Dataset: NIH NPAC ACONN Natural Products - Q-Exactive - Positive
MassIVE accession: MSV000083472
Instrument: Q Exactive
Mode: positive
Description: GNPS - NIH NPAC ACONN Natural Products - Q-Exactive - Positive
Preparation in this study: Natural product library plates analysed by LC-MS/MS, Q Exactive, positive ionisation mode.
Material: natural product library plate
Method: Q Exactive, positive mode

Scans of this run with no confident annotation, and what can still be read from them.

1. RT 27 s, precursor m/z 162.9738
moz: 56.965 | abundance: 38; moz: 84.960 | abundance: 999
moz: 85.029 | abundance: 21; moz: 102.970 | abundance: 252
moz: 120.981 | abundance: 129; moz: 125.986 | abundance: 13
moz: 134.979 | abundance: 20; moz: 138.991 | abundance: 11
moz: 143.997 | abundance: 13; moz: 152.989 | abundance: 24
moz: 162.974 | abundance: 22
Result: Likely inorganic or metal-containing ion.

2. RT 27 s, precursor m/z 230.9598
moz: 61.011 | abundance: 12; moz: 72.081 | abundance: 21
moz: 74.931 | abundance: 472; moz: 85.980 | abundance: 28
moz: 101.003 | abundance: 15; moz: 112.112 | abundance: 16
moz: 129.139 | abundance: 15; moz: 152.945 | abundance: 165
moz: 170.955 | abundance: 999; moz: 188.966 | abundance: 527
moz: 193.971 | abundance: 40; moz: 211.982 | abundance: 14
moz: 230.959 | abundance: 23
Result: Likely inorganic or metal-containing ion.

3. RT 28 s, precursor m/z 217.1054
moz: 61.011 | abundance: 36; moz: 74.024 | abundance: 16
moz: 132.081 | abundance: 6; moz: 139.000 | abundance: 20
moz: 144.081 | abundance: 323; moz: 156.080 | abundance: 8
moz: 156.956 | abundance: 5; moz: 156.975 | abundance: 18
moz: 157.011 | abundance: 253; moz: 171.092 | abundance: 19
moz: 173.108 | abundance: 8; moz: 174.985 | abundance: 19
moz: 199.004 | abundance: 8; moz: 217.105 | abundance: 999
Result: Formula: undetermined. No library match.

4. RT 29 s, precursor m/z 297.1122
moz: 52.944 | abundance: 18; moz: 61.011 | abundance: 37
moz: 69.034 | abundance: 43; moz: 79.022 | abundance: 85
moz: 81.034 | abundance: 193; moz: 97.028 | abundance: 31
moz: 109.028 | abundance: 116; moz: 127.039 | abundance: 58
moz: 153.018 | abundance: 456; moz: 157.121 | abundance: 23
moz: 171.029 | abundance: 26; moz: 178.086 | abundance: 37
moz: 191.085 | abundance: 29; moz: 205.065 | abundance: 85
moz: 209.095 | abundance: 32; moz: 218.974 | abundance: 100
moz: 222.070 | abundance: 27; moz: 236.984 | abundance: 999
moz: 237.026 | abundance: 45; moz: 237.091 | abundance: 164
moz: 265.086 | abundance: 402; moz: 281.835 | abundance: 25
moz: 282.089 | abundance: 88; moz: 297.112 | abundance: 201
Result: Composition C18H17O4+; not identified further.
Annotated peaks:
  69.034: C4H5O+
  81.034: C5H5O+
  109.028: C6H5O2+
  127.039: C6H7O3+
  153.018: C7H5O4+
  205.065: C15H9O+
  237.091: C16H13O2+
  265.086: C17H13O3+
  297.112: precursor

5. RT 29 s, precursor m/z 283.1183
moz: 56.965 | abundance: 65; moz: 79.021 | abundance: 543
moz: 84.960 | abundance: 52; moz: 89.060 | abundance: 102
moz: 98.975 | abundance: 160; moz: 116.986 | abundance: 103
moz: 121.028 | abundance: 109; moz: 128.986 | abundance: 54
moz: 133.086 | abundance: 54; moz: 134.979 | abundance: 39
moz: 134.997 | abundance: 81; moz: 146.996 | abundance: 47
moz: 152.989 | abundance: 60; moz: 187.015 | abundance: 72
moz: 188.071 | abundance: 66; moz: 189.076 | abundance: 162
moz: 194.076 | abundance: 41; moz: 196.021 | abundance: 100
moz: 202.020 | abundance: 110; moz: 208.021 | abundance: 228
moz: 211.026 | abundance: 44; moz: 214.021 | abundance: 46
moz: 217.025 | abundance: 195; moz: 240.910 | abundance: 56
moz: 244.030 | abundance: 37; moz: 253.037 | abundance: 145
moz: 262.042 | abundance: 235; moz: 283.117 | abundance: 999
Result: Fragments with one fitting formula: 133.086 C6H13O3+, 89.060 C4H9O2+. Formula: undetermined. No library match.

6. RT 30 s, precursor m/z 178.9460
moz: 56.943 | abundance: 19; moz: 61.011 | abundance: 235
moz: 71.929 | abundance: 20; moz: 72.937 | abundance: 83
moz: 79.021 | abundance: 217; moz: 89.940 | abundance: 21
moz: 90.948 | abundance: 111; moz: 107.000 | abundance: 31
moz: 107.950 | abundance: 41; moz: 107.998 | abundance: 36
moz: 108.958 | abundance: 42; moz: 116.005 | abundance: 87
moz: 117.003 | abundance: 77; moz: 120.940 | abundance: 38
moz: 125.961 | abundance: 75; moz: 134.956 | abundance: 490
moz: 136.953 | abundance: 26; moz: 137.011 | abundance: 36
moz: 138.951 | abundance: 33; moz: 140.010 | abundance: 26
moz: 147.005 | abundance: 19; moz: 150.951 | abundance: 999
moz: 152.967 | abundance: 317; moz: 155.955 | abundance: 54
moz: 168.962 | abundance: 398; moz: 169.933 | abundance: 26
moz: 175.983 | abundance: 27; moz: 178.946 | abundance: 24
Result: Likely inorganic or metal-containing ion.

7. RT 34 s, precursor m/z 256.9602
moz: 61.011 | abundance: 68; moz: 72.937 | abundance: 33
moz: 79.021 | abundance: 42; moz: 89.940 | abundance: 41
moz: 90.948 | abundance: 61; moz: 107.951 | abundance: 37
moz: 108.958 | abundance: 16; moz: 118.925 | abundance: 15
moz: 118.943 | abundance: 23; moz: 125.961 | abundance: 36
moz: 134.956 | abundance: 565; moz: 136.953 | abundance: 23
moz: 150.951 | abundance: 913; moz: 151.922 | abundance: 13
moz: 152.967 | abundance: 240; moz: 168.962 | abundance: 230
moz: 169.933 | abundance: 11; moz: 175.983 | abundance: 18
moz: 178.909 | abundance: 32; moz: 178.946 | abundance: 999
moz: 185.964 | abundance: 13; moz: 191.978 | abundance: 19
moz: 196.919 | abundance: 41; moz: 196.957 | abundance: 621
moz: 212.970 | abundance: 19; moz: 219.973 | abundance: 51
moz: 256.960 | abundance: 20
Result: Likely inorganic or metal-containing ion.

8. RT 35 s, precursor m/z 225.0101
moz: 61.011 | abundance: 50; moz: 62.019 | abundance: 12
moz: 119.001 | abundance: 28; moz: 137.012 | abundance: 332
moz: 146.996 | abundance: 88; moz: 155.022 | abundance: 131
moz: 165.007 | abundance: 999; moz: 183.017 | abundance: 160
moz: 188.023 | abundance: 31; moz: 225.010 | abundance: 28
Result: Best ion formula, uncertain: C7H10KN2O2S+.
Annotated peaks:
  61.011: C2H5S+
  137.012: C4H6KN2O+
  146.996: C5H4KN2O+
  155.022: C4H8KN2O2+
  165.007: C5H6KN2O2+
  225.010: precursor

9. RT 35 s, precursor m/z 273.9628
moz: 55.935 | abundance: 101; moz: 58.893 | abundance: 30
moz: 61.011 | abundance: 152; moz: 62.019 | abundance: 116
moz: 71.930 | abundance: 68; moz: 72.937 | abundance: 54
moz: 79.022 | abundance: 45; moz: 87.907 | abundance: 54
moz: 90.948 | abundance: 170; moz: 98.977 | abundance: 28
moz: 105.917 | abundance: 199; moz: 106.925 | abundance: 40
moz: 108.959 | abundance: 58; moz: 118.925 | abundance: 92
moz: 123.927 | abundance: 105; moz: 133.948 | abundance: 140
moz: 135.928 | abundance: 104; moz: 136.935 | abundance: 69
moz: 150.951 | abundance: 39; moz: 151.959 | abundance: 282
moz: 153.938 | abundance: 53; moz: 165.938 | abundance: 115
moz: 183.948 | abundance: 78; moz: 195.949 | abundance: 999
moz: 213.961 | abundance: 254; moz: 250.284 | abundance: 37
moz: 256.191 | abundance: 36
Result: Likely inorganic or metal-containing ion.

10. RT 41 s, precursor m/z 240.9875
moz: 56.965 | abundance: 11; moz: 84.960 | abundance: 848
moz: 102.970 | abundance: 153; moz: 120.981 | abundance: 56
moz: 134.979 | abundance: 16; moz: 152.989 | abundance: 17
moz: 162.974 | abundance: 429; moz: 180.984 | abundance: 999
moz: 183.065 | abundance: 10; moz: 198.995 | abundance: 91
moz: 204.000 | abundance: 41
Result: Likely inorganic or metal-containing ion. This scan alone may not settle the call.

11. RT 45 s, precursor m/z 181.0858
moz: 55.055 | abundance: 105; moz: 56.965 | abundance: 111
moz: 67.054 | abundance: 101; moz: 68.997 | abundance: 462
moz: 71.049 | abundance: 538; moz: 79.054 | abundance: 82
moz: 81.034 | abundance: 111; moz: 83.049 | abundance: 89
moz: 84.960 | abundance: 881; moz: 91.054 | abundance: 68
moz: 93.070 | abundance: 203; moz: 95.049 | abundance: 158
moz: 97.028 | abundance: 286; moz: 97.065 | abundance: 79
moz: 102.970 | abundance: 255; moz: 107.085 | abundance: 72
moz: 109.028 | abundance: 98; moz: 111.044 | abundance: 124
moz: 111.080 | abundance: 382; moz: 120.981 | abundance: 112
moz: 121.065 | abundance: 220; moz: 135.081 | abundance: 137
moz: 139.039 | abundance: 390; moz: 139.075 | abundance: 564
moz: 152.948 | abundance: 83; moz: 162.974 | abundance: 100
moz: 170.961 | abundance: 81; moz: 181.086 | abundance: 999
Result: Composition C10H13O3+; not identified further.
Annotated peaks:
  55.055: C4H7+
  67.054: C5H7+
  68.997: C3HO2+
  71.049: C4H7O+
  79.054: C6H7+
  81.034: C5H5O+
  83.049: C5H7O+
  91.054: C7H7+
  93.070: C7H9+
  95.049: C6H7O+
  97.028: C5H5O2+
  97.065: C6H9O+
  107.085: C8H11+
  109.028: C6H5O2+
  111.044: C6H7O2+
  111.080: C7H11O+
  121.065: C8H9O+
  135.081: C9H11O+
  139.039: C7H7O3+
  139.075: C8H11O2+
  181.086: precursor

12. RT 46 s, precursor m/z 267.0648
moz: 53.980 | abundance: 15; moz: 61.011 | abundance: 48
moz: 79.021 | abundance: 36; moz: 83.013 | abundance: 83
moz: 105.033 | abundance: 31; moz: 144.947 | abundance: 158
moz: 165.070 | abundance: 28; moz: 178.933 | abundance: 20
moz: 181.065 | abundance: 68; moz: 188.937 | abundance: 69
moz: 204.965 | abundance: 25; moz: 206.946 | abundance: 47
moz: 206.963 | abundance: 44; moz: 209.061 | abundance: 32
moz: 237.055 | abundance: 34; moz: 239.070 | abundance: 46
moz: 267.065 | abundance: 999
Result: Best ion formula, uncertain: C16H11O4+.

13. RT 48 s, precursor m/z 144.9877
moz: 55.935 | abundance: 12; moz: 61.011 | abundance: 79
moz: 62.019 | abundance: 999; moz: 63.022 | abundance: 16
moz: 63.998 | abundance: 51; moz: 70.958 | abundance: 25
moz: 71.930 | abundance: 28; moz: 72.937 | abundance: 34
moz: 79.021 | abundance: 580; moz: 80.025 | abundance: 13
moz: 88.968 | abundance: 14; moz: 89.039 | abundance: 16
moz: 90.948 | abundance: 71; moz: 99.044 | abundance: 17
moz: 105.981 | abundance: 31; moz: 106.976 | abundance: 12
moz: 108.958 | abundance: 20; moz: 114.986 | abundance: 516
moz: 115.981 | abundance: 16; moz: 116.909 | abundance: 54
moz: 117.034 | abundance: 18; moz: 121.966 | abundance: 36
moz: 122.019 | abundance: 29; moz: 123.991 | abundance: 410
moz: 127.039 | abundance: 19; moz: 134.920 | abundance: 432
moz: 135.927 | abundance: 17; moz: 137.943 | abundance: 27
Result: Likely inorganic or metal-containing ion. This scan alone may not settle the call.

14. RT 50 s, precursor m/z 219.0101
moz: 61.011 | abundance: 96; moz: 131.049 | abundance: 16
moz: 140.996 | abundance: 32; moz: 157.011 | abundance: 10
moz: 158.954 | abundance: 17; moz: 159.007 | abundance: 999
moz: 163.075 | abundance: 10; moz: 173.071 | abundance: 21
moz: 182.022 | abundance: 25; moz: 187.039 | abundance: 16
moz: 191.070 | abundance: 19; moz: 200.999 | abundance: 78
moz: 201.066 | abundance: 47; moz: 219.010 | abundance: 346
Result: Ranked ion formulas (unconfirmed): C6H8ClN4OS+ (63% of fragment height); C5H8N4O2PS+ (63% of fragment height). Top candidate: [M+H]+ of C6H7ClN4OS. Assuming C6H8ClN4OS+: fragments: 200.999 C6H6ClN4S+, 159.007 C4H4ClN4O+, 61.011 C2H5S+. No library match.

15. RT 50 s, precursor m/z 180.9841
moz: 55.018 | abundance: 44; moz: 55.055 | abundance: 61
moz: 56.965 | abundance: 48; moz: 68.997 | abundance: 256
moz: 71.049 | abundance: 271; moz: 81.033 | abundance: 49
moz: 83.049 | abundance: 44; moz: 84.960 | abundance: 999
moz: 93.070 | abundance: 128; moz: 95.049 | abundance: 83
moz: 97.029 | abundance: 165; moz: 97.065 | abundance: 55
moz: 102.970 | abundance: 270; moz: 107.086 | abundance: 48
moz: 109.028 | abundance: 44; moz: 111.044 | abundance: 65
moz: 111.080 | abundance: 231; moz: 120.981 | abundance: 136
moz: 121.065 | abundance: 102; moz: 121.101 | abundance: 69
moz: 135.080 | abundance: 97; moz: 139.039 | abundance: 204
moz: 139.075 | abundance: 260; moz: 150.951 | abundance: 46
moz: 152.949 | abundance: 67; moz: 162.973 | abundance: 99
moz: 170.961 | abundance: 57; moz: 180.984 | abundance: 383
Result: Probably not a sample metabolite as such: calcium adduct ion, CaC3H9O4S+.

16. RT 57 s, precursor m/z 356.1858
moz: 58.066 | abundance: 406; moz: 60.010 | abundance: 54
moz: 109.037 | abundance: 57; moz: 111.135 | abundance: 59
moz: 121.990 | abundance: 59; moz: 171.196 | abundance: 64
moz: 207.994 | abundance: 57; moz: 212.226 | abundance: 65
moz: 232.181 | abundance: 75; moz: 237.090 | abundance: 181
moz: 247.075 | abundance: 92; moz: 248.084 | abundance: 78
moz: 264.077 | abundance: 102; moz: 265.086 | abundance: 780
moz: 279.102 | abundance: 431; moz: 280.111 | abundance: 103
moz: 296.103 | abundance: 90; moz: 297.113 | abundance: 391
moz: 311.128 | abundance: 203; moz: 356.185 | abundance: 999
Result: Composition C21H26NO4+; not identified further.
Annotated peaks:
  58.066: C3H8N+
  279.102: C18H15O3+
  296.103: C18H16O4+•
  297.113: C18H17O4+
  311.128: C19H19O4+
  356.185: precursor

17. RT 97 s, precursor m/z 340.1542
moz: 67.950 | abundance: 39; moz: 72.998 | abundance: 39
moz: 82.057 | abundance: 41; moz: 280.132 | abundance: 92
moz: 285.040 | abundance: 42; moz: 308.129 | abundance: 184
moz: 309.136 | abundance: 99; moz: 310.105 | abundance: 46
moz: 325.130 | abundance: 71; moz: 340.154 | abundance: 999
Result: Composition C20H22NO4+; not identified further.

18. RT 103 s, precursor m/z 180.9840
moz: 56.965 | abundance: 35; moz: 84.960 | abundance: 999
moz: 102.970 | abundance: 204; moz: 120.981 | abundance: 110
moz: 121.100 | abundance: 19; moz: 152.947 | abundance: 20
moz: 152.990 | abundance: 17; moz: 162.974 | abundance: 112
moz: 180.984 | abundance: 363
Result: Likely inorganic or metal-containing ion.

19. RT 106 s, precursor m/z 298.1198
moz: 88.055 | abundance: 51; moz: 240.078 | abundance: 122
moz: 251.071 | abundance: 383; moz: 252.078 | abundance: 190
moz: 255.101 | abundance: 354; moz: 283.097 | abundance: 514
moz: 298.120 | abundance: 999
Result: Precursor loses C2H6O to 252.078. Ranked ion formulas (unconfirmed): C14H21NO4P+ (92% of fragment height). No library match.
